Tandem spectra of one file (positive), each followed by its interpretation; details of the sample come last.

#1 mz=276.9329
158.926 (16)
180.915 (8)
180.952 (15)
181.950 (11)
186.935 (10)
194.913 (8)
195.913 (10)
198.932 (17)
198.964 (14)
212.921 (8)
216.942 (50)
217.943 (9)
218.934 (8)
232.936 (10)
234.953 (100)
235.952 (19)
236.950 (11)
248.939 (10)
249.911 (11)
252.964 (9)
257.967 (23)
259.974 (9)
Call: Likely inorganic or metal-containing ion. RT = 8.1 min

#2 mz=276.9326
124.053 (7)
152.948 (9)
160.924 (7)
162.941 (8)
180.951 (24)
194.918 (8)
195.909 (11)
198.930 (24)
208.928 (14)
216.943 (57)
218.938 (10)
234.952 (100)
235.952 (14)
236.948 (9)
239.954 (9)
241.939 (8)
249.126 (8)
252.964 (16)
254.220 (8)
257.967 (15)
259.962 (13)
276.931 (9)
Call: Likely inorganic or metal-containing ion. RT = 12.3 min

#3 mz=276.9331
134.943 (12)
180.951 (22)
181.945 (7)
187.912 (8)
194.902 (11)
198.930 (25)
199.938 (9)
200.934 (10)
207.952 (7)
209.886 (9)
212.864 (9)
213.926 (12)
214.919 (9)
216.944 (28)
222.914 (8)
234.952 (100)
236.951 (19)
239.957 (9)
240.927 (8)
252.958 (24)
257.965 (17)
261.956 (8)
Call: Likely inorganic or metal-containing ion. RT = 11.1 min

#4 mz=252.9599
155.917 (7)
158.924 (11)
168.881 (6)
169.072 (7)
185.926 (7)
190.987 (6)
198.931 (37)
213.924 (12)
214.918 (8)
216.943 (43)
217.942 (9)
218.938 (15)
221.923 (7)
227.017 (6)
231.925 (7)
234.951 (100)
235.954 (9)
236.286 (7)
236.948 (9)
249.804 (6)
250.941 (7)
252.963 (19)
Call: Likely inorganic or metal-containing ion. A better scan would help confirm this. RT = 7.9 min

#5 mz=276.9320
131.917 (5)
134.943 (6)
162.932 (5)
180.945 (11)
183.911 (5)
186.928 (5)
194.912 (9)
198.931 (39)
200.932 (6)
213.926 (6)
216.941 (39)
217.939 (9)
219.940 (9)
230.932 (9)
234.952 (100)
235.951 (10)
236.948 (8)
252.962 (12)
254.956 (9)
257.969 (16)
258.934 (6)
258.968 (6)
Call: Likely inorganic or metal-containing ion. RT = 16.3 min

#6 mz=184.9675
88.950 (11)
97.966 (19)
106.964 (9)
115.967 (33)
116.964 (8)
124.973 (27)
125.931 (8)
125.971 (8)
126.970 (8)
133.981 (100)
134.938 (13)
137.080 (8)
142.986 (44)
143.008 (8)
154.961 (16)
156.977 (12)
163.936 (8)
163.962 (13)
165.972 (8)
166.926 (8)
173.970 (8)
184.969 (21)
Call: Likely inorganic or metal-containing ion. RT = 8.6 min

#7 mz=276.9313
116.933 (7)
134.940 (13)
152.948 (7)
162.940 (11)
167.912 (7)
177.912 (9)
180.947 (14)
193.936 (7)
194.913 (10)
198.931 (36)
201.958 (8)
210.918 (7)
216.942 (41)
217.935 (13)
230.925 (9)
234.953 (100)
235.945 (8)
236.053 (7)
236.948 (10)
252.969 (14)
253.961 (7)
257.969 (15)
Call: Likely inorganic or metal-containing ion. RT = 7.0 min

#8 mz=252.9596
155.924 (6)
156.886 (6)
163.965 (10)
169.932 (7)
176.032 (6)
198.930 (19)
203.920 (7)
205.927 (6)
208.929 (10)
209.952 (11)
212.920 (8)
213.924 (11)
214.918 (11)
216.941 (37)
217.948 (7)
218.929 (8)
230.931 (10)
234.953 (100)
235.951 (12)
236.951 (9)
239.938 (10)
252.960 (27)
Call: Likely inorganic or metal-containing ion. A better scan would help confirm this. RT = 7.9 min

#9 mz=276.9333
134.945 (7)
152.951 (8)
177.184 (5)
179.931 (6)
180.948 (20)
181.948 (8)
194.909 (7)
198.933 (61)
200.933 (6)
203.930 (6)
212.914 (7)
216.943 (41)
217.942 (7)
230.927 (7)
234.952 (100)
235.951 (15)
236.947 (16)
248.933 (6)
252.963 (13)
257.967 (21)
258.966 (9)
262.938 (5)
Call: Likely inorganic or metal-containing ion. RT = 15.9 min

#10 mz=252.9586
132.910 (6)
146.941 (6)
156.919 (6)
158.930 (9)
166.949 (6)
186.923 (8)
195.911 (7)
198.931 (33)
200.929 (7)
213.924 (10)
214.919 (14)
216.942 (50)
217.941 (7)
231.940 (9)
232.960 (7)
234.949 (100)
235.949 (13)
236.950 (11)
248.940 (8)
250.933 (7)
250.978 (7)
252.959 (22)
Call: Likely inorganic or metal-containing ion. A better scan would help confirm this. RT = 7.1 min

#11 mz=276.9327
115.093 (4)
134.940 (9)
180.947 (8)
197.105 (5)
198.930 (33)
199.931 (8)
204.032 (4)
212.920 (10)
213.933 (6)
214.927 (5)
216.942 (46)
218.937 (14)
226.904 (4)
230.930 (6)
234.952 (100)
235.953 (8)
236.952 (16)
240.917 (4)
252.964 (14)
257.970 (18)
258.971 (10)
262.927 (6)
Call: Likely inorganic or metal-containing ion. RT = 16.3 min

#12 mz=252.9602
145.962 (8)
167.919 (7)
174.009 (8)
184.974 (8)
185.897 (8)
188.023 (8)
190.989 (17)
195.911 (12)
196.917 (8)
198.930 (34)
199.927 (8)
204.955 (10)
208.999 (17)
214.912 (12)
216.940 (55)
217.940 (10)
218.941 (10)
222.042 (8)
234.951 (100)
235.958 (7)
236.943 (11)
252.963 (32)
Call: Likely inorganic or metal-containing ion. A better scan would help confirm this. RT = 7.8 min

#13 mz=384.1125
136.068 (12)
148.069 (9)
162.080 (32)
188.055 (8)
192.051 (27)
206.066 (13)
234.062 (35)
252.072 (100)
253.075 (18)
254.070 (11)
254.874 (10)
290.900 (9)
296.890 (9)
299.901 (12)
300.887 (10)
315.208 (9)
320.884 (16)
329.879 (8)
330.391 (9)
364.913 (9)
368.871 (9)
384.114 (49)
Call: [M+H]+ of C14H17N5O8, probably S-N6-succinyladenosine, O=C(O)CC(Nc1ncnc2c1ncn2C1OC(CO)C(O)C1O)C(=O)O. RT = 13.7 min.
Structure candidates for C14H17N5O8 [M+H]+, most likely first: S-N6-succinyladenosine, O=C(O)CC(Nc1ncnc2c1ncn2C1OC(CO)C(O)C1O)C(=O)O 79% | none of these 21%

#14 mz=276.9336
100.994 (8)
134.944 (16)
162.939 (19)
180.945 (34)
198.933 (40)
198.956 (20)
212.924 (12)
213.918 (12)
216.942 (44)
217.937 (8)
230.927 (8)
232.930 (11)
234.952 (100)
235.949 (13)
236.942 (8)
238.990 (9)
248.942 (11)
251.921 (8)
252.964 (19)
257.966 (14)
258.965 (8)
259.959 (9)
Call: Likely inorganic or metal-containing ion. RT = 8.2 min

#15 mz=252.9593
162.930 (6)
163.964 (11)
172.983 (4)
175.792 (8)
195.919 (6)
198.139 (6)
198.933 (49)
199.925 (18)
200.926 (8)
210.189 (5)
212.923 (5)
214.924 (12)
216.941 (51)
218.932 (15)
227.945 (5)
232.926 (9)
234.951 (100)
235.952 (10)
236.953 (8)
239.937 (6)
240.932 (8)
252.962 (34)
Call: Likely inorganic or metal-containing ion. RT = 9.5 min

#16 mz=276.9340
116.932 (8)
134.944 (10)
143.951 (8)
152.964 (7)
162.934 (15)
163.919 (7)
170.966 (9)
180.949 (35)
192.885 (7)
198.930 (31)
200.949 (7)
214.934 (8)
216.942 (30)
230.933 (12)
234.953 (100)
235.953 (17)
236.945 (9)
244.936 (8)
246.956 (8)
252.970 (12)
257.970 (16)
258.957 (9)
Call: Likely inorganic or metal-containing ion. RT = 11.2 min

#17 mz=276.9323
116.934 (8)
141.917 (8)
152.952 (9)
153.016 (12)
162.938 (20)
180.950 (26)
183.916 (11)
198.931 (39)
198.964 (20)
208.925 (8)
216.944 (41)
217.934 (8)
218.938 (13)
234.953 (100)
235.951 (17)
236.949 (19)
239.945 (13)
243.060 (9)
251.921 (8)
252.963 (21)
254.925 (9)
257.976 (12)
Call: Likely inorganic or metal-containing ion. RT = 7.2 min

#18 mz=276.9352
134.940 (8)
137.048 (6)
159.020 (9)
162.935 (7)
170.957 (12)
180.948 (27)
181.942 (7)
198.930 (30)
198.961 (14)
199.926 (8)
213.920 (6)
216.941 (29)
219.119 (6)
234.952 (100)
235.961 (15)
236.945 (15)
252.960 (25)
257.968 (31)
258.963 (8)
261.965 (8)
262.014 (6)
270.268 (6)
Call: Likely inorganic or metal-containing ion. RT = 6.6 min

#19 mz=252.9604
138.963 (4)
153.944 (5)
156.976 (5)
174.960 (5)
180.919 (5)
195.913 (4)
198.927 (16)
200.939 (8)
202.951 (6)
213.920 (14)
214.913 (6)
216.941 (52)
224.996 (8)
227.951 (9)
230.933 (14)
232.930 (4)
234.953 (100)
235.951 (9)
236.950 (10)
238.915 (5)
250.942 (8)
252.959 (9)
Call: Likely inorganic or metal-containing ion. RT = 6.0 min

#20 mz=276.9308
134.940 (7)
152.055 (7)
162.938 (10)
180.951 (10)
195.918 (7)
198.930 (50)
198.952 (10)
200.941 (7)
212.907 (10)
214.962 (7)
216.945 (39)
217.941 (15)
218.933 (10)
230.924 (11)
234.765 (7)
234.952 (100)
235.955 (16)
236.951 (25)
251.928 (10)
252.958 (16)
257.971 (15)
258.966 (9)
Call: Likely inorganic or metal-containing ion. RT = 12.2 min

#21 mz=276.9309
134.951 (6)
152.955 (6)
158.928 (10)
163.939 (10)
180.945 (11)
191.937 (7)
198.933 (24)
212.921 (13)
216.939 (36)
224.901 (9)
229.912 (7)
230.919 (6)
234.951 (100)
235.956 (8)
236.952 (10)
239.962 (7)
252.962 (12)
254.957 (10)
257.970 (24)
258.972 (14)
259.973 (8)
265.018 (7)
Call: Likely inorganic or metal-containing ion. RT = 6.6 min

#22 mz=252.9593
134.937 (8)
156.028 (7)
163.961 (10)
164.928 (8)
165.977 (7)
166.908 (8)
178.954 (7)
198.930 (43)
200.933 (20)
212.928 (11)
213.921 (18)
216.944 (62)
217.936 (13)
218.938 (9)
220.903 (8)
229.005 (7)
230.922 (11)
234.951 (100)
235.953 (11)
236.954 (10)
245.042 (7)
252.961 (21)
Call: Likely inorganic or metal-containing ion. A better scan would help confirm this. RT = 7.7 min

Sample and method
Sample origin: Homo sapiens
Acquired on: maXis
Study design: Metabolomics of human cystic fibrosis lung tissue samples analysed by mass spectrometry.
Method: maXis instrument
Clinical group: cystic fibrosis
Material: lung tissue
Dataset: CysticFibrosis LungTissue
